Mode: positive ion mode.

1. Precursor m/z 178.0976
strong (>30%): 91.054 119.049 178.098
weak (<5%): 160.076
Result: Likely formula C9H11N3O ([M+H]+, ion C9H12N3O+). (p = 0.82). Retention time: 41 s.
Peak assignments: 91.054: C7H7+ (C2H5N3O lost); 119.049: C8H7O+ (CH5N3 lost); 178.098: precursor

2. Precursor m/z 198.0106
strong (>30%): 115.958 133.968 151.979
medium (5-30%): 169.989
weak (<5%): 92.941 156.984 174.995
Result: Likely inorganic or metal-containing ion. (p = 0.80). Retention time: 43 s.

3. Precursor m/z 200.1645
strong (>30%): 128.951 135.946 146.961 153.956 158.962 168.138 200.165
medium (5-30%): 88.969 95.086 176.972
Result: The ion is C11H22NO2+. A better scan would help confirm this. Much of the strong signal is not assigned to this ion. Retention time: 372 s.

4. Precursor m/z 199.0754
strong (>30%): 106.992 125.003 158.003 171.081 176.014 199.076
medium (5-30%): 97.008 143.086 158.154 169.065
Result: Reads as calcium adduct ion (CaC7H15N2O2+). (p = 0.63). Retention time: 530 s.

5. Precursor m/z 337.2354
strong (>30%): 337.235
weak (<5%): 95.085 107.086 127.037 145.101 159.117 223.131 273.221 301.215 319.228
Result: Best ion formula, uncertain: C18H34NaO4+. (p = 0.55). Retention time: 582 s.
Peak assignments: 95.085: C7H11+; 107.086: C8H11+; 127.037: C4H8NaO3+; 145.101: C11H13+ (C7H21NaO4 lost); 159.117: C12H15+ (C6H19NaO4 lost); 223.131: C11H20NaO3+ (C7H14O lost); 337.235: precursor

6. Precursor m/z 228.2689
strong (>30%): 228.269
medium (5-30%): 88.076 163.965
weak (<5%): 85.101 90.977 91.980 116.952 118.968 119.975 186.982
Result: Best ion formula, uncertain: C15H34N+. This spectrum alone may not be enough to confirm it. Retention time: 624 s.

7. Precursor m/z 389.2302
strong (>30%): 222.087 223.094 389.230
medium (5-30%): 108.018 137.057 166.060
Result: Likely formula C21H34O5 ([M+Na]+, ion C21H34NaO5+). (p = 0.87). Retention time: 633 s.
Peak assignments: 137.057: C6H10NaO2+; 223.094: C10H16NaO4+ (C11H18O lost); 389.230: precursor

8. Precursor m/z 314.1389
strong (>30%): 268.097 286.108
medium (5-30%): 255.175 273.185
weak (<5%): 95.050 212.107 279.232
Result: [M+H]+ of C18H19NO4; best candidate, uncertain: Coumarin 314, CCOC(=O)c1cc2cc3c4c(c2oc1=O)CCCN4CCC3. Likely class: Coumarins and derivatives. (p = 0.62). Retention time: 636 s.
Ranked candidates for C18H19NO4 [M+H]+: Coumarin 314, CCOC(=O)c1cc2cc3c4c(c2oc1=O)CCCN4CCC3 0.62; other 0.38
Peak assignments: 268.097: C16H14NO3+ (C2H6O lost); 286.108: C16H16NO4+ (C2H4 lost)

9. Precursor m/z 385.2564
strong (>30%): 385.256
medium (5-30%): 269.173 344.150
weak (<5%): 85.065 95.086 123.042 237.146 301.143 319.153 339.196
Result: Best ion formula, uncertain: C19H38NaO6+. (p = 0.55). Retention time: 637 s.
Peak assignments: 85.065: C5H9O+; 95.086: C7H11+; 123.042: C5H8NaO2+; 237.146: C12H22NaO3+ (C7H16O3 lost); 269.173: C13H26NaO4+ (C6H12O2 lost); 385.256: precursor

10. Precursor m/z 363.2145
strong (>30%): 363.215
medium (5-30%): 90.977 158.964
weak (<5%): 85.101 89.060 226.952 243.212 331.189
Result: Best ion formula, uncertain: C19H32NaO5+. This ion alone may not settle the call. Retention time: 646 s.

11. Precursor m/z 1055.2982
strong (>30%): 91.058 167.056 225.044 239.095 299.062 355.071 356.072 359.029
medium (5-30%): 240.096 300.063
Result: Likely siloxane background ion. (p = 0.95). Retention time: 669 s.

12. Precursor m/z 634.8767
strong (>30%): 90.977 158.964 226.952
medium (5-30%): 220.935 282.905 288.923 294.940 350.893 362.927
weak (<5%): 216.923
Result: Likely inorganic or metal-containing ion. (p = 0.80). Retention time: 787 s.

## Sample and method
Source given for the study: environmental samples
MS platform: Q Exactive
Preparation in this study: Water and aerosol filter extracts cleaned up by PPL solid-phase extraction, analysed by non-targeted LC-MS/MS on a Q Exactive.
Material: aerosol filter extract
Data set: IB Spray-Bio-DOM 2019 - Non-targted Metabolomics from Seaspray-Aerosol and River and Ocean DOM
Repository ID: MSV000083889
